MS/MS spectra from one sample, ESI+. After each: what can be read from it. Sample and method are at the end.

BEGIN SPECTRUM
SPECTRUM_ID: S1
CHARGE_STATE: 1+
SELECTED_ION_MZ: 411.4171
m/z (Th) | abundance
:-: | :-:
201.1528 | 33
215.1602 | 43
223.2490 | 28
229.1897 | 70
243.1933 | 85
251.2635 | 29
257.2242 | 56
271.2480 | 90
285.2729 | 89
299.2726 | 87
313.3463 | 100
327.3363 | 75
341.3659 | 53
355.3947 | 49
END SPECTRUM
Tentative composition C27H55O2+. This scan alone may not settle the call. Some main peaks are unassigned, so the spectrum may be mixed. It comes off at 62.6 min.

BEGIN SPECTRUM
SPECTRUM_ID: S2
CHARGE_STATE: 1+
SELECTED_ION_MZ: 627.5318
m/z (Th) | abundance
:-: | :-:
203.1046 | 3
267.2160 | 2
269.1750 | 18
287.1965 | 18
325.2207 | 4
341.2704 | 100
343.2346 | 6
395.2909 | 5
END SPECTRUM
Ion formula C41H71O4+; adduct and structure open. This scan alone may not settle the call. It comes off at 61.6 min.

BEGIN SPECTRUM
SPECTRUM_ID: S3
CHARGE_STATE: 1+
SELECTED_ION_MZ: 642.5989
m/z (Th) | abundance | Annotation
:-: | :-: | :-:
95.0853 | 14 | C7H11+
119.0231 | 10 | 
151.0110 | 10 | 
160.0749 | 9 | 
190.0456 | 10 | 
225.0078 | 9 | 
262.2517 | 100 | C18H32N+
264.2679 | 64 | C18H34N+
265.2717 | 56 | 
266.2824 | 19 | C18H36N+
292.2961 | 11 | 
293.2238 | 10 | 
357.8489 | 10 | 
364.8812 | 13 | 
END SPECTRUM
Tentative composition C39H80NO5+. It comes off at 63.3 min.

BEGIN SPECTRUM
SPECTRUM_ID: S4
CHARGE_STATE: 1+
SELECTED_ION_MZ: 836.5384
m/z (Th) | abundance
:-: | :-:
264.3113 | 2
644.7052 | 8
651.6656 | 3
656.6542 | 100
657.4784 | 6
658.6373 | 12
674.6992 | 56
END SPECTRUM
Tentative composition C46H79NO10P+. This scan alone may not settle the call. Some main peaks are unassigned, so the spectrum may be mixed. It comes off at 63.0 min.

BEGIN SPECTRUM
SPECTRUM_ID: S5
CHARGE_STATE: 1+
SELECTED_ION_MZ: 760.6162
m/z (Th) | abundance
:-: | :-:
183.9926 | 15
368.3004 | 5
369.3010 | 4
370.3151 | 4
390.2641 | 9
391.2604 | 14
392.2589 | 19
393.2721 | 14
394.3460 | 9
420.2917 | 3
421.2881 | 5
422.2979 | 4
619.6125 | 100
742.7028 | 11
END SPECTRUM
Tentative composition C43H87NO7P+. This scan alone may not settle the call. It comes off at 62.7 min.

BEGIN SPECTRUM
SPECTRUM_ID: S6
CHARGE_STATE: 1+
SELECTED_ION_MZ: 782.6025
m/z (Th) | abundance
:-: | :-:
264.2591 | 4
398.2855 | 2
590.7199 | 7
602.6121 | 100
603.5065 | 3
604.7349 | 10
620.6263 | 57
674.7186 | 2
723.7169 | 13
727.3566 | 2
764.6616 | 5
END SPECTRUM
Tentative composition C45H85NO7P+. This scan alone may not settle the call. It comes off at 61.5 min.

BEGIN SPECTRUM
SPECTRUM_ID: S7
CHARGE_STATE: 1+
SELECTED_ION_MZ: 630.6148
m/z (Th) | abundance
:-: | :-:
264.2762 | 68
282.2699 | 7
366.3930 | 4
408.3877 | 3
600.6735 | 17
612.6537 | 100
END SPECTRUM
Ion formula C42H80NO2+; adduct and structure open. This scan alone may not settle the call. Some main peaks are unassigned, so the spectrum may be mixed. It comes off at 63.7 min.

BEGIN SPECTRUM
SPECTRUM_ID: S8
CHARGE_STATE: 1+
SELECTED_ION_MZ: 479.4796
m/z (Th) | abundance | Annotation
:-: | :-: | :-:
95.0853 | 17 | C7H11+
97.1009 | 14 | C7H13+
109.1009 | 13 | C8H13+
111.1166 | 9 | C8H15+
123.1164 | 8 | C9H15+
135.1165 | 4 | C10H15+
137.1320 | 5 | C10H17+
139.1112 | 5 | C9H15O+
149.1320 | 4 | C11H17+
153.1269 | 4 | C10H17O+
163.1476 | 4 | C12H19+
167.1425 | 4 | C11H19O+
425.4338 | 52 | C28H57O2+
479.4805 | 100 | C32H63O2+ (precursor)
END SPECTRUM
Tentative composition C32H63O2+. It comes off at 63.8 min.

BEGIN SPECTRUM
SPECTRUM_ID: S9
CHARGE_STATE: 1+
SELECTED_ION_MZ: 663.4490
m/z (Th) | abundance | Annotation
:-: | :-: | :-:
95.0852 | 4 | C7H11+
97.1008 | 2 | 
109.1007 | 3 | 
439.2018 | 14 | C26H32O4P+
495.2635 | 100 | C30H40O4P+
551.3265 | 66 | C34H48O4P+
607.3888 | 17 | C38H56O4P+
END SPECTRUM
[M+H]+ of C42H63O4P, probably Tris(2,4-di-tert-butylphenyl)phosphate, CC(C)(C)c1ccc(OP(=O)(Oc2ccc(C(C)(C)C)cc2C(C)(C)C)Oc2ccc(C(C)(C)C)cc2C(C)(C)C)c(C(C)(C)C)c1. Likely class: Organic phosphoric acids and derivatives. It comes off at 63.2 min.
Possible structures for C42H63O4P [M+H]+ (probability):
Tris(2,4-di-tert-butylphenyl)phosphate, CC(C)(C)c1ccc(OP(=O)(Oc2ccc(C(C)(C)C)cc2C(C)(C)C)Oc2ccc(C(C)(C)C)cc2C(C)(C)C)c(C(C)(C)C)c1: 80%
tris(3,5-ditert-butylphenyl) phosphate, CC(C)(C)c1cc(OP(=O)(Oc2cc(C(C)(C)C)cc(C(C)(C)C)c2)Oc2cc(C(C)(C)C)cc(C(C)(C)C)c2)cc(C(C)(C)C)c1: 4%
none of these: 16%

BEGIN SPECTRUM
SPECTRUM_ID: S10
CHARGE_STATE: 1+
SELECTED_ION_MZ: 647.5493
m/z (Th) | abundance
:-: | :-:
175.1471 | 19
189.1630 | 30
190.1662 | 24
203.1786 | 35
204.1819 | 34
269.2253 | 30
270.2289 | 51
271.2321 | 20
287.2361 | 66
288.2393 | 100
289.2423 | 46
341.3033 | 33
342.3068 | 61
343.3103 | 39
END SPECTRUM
No confident formula. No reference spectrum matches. It comes off at 61.6 min.

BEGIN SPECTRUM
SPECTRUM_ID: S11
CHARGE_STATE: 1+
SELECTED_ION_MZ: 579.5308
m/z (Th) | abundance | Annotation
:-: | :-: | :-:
95.0853 | 49 | C7H11+
97.1010 | 21 | C7H13+
109.1009 | 36 | C8H13+
111.1166 | 10 | C8H15+
123.1165 | 21 | C9H15+
125.1321 | 3 | C9H17+
137.1320 | 10 | C10H17+
151.1478 | 5 | C11H19+
165.1632 | 3 | C12H21+
221.2257 | 2 | C16H29+
239.2362 | 14 | C16H31O+
249.2569 | 2 | C18H33+
267.2674 | 9 | C18H35O+
579.5332 | 100 | C37H71O4+ (precursor)
END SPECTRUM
Tentative composition C37H71O4+. It comes off at 63.3 min.

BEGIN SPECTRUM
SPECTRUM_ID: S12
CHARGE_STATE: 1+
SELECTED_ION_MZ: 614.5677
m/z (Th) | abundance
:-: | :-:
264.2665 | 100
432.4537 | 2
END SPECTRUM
Tentative composition C37H76NO5+. This scan alone may not settle the call. It comes off at 63.2 min.

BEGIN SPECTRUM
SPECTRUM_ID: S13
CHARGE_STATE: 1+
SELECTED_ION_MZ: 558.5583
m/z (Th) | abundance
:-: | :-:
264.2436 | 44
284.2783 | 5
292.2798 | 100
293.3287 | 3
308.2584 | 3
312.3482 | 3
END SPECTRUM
Ion formula C38H72NO+; adduct and structure open. This scan alone may not settle the call. It comes off at 61.5 min.

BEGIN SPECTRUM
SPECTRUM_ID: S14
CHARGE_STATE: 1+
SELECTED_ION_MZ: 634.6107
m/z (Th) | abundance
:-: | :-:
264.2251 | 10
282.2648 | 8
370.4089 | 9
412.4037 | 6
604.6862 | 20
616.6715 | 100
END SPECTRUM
Tentative composition C41H80NO3+. This scan alone may not settle the call. Some main peaks are unassigned, so the spectrum may be mixed. It comes off at 61.6 min.

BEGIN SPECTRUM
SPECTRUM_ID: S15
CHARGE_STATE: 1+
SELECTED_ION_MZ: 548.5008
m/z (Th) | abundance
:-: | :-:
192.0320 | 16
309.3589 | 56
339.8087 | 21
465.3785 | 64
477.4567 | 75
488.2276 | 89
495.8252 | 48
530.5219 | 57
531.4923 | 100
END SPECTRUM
Tentative composition C35H66NO3+. This scan alone may not settle the call. It comes off at 62.0 min.

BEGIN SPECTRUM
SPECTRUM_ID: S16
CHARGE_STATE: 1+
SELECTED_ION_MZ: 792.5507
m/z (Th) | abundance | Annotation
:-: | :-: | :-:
91.0540 | 7 | C7H7+
95.0854 | 10 | C7H11+
105.0693 | 6 | C8H9+
109.1007 | 8 | C8H13+
119.0852 | 6 | C9H11+
121.1004 | 6 | C9H13+
184.0726 | 31 | C5H15NO4P+
185.0765 | 7 | 
250.2521 | 7 | C17H32N+
252.2679 | 14 | C17H34N+
262.2520 | 64 | C18H32N+
264.2675 | 100 | C18H34N+
280.2631 | 7 | C18H34NO+
282.2784 | 11 | C18H36NO+
END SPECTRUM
Tentative composition C45H79NO8P+. This scan alone may not settle the call. It comes off at 62.3 min.

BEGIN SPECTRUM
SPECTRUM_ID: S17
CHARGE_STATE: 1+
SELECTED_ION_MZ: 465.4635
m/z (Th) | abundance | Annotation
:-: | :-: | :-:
95.0853 | 17 | C7H11+
97.1009 | 14 | C7H13+
103.0750 | 3 | C5H11O2+
109.1008 | 13 | C8H13+
111.1165 | 8 | C8H15+
123.1165 | 8 | C9H15+
125.0956 | 3 | C8H13O+
135.1163 | 4 | C10H15+
137.1319 | 4 | C10H17+
139.1112 | 4 | C9H15O+
149.1319 | 4 | C11H17+
153.1269 | 4 | C10H17O+
411.4181 | 52 | C27H55O2+
465.4649 | 100 | C31H61O2+ (precursor)
END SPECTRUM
Tentative composition C31H61O2+. This ion alone may not settle the call. It comes off at 62.5 min.

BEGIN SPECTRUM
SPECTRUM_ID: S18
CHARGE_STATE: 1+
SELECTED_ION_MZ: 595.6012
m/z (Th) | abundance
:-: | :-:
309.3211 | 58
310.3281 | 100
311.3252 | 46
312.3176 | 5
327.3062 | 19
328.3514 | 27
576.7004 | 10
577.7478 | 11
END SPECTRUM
Tentative composition C38H77N2O2+. The selected precursor is its M+2 isotope peak. It comes off at 62.8 min.

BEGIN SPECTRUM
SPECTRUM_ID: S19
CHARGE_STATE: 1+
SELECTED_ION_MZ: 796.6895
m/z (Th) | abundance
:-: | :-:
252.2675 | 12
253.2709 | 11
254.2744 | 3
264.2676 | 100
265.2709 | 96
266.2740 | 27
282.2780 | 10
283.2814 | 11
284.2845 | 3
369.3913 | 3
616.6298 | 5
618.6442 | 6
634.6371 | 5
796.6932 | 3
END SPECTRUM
Tentative composition C48H92NO7+. The selected precursor is its M+2 isotope peak. It comes off at 63.4 min.

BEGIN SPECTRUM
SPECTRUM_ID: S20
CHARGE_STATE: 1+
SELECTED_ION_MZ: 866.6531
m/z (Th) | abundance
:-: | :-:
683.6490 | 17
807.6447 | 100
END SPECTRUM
Tentatively the lipid PC 40:1 (C48H94NO8P, [M+Na]+). This ion alone may not settle the call. It comes off at 63.2 min.

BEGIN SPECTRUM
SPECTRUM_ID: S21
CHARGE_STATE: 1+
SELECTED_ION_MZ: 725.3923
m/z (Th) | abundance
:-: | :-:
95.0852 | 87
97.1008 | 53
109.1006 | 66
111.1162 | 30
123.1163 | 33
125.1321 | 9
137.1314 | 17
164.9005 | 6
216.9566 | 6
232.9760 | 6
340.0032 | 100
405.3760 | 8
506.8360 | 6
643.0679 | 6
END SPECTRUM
By mass alone: 137.1314 C10H17+, 125.1321 C9H17+, 123.1163 C9H15+, 111.1162 C8H15+, 109.1006 C8H13+, 97.1008 C7H13+, 95.0852 C7H11+. No confident formula. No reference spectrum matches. It comes off at 62.3 min.

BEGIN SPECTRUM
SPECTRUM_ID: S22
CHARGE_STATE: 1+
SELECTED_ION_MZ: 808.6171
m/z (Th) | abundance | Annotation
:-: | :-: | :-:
262.2440 | 5 | 
392.3427 | 32 | 
417.3267 | 14 | 
616.6353 | 6 | C42H82NO+
628.6384 | 100 | C43H82NO+
630.7440 | 15 | 
646.6653 | 57 | 
667.6635 | 2 | 
790.6404 | 9 | 
END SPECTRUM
Tentative composition C47H87NO7P+. This scan alone may not settle the call. It comes off at 61.6 min.

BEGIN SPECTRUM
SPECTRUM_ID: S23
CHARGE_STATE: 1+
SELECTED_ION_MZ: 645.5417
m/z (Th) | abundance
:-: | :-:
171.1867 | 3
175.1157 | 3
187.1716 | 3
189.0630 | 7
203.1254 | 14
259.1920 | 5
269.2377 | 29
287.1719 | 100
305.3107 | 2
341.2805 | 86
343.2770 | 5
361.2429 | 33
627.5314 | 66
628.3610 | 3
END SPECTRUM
Tentative composition C41H73O5+. This scan alone may not settle the call. Some main peaks are unassigned, so the spectrum may be mixed. It comes off at 61.5 min.

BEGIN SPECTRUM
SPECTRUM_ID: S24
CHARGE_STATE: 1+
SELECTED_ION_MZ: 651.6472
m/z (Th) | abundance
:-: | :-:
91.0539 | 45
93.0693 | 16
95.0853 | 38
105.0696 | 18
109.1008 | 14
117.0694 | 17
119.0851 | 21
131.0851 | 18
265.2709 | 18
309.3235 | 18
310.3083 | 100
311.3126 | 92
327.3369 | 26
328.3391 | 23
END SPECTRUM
By mass alone: 131.0851 C10H11+, 119.0851 C9H11+, 117.0694 C9H9+, 109.1008 C8H13+, 105.0696 C8H9+, 95.0853 C7H11+, 93.0693 C7H9+, 91.0539 C7H7+. Possible markers: 91.0539 (benzyl or tropylium). No confident formula. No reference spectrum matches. It comes off at 62.7 min.

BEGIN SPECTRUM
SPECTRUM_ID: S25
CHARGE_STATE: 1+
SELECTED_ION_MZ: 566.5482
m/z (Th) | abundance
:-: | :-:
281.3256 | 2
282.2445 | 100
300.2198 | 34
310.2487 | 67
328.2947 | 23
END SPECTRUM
Ion formula C36H72NO3+; adduct and structure open. This scan alone may not settle the call. It comes off at 61.6 min.

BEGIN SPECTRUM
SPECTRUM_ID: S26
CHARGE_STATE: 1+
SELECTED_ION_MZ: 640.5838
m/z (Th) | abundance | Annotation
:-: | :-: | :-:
95.0858 | 9 | C7H11+
132.8836 | 5 | 
158.1283 | 5 | 
254.2832 | 7 | C17H36N+
264.2674 | 75 | C18H34N+
266.2831 | 36 | C18H36N+
283.2639 | 8 | 
284.2935 | 51 | C18H38NO+
339.2905 | 5 | 
341.3034 | 8 | C21H41O3+
356.3481 | 11 | 
522.4487 | 5 | 
604.5988 | 12 | 
622.6110 | 100 | 
END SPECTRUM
Tentative composition C39H78NO5+. It comes off at 63.5 min.

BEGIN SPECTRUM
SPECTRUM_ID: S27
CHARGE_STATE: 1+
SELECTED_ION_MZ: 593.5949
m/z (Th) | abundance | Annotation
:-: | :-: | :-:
309.3264 | 24 | C20H41N2+
310.3102 | 100 | C20H40NO+
311.3136 | 16 | 
327.3366 | 39 | C20H43N2O+
328.3402 | 6 | 
END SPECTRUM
Likely CCCCCCCCCCCCCCCCCC(=O)NCCNC(=O)CCCCCCCCCCCCCCCCC or a close isomer (C38H76N2O2, [M+H]+). It comes off at 62.7 min.
Possible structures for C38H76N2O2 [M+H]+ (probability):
CCCCCCCCCCCCCCCCCC(=O)NCCNC(=O)CCCCCCCCCCCCCCCCC: 75%
none of these: 25%

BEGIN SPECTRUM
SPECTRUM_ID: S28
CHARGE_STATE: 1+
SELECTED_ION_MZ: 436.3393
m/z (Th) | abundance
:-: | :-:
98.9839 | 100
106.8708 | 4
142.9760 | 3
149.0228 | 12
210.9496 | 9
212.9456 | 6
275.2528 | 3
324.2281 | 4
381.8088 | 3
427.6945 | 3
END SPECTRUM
Tentative composition C26H46NO4+. Some main peaks are unassigned, so the spectrum may be mixed. It comes off at 63.1 min.

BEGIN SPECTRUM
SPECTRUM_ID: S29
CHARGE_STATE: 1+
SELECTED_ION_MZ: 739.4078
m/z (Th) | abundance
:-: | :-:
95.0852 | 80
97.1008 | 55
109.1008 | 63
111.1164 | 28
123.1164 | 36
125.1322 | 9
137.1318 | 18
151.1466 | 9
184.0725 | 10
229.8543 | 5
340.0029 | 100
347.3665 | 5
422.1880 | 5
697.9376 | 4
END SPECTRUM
By mass alone: 137.1318 C10H17+, 125.1322 C9H17+, 123.1164 C9H15+, 111.1164 C8H15+, 109.1008 C8H13+, 97.1008 C7H13+, 95.0852 C7H11+. No confident formula. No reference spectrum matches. It comes off at 63.2 min.

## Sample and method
Organism or sample type: Mus musculus
Instrument: LTQ Orbitrap Velos
Run details: treatment: West Nile virus E218A mutant; method: LC-MS/MS lipidomics, positive mode, C18 150 mm; material: brain cortex; time: 2 days; strain: C57BL/6J; extract: MPLEx chloroform/methanol, lipid phase
Title: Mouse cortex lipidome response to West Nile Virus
Keywords: omics, lipidomics, WNV
Accession: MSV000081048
